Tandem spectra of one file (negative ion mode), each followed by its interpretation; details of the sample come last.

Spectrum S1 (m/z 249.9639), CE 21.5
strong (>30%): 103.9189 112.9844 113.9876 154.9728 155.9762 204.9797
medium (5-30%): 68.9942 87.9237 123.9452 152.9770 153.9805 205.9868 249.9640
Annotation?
Reads as inorganic or metal-containing ion. Estimated probability 0.80. The spectrum may be mixed. Elutes at 31.4 min.

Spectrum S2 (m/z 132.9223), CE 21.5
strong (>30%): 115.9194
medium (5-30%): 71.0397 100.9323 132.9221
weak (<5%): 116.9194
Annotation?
Reads as inorganic or metal-containing ion. A better scan would help confirm this. Estimated probability 0.78. Elutes at 31.5 min.

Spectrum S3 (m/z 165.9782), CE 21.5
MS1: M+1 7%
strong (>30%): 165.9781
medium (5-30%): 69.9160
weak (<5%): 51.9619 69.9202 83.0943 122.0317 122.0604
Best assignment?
Reads as inorganic or metal-containing ion. A better scan would help confirm this. Estimated probability 0.78. Elutes at 31.5 min.

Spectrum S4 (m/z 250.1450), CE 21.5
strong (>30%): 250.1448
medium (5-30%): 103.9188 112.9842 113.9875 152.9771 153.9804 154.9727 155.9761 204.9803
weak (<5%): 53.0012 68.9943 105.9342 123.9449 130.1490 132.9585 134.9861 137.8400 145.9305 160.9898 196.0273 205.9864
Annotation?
Reads as inorganic or metal-containing ion. Estimated probability 0.80. The spectrum may be mixed. Elutes at 31.5 min.

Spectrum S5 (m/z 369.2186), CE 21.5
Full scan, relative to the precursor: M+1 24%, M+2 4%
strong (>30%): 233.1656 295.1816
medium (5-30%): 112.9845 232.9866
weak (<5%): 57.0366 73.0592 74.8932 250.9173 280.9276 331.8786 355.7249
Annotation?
Best ion formula, uncertain: C22H29N2O3-. Another ion of the same compound would help confirm this. Estimated probability 0.52. Elutes at 31.5 min.
Assigned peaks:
  295.1816 = C19H23N2O- (C3H6O2 lost)
  233.1656 = C14H21N2O-

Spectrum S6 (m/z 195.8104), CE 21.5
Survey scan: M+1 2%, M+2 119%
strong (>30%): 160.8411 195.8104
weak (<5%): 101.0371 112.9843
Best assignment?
Reads as inorganic or metal-containing ion. Estimated probability 0.65. Elutes at 31.5 min.

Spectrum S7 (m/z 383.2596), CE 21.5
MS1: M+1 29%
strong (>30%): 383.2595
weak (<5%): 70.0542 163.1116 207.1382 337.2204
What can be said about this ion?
C25H35O3-; most likely C25H36O3 as [M-H]-. No structure assigned. Elutes at 31.5 min.

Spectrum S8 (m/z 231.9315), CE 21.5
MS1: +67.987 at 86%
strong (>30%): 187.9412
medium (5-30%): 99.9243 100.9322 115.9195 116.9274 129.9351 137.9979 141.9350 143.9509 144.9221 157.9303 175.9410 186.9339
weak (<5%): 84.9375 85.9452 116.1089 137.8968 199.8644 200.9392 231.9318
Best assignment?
Reads as inorganic or metal-containing ion. Estimated probability 0.80. Elutes at 31.5 min.

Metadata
Organism or sample type: Solanum lycopersicum
Instrument: Thermo Q Exactive Plus Orbitrap
Method: C30 reversed phase, negative mode
Treatment: control (no waterlogging)
Extract: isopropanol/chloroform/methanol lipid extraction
Material: roots
Strain: Moneymaker
This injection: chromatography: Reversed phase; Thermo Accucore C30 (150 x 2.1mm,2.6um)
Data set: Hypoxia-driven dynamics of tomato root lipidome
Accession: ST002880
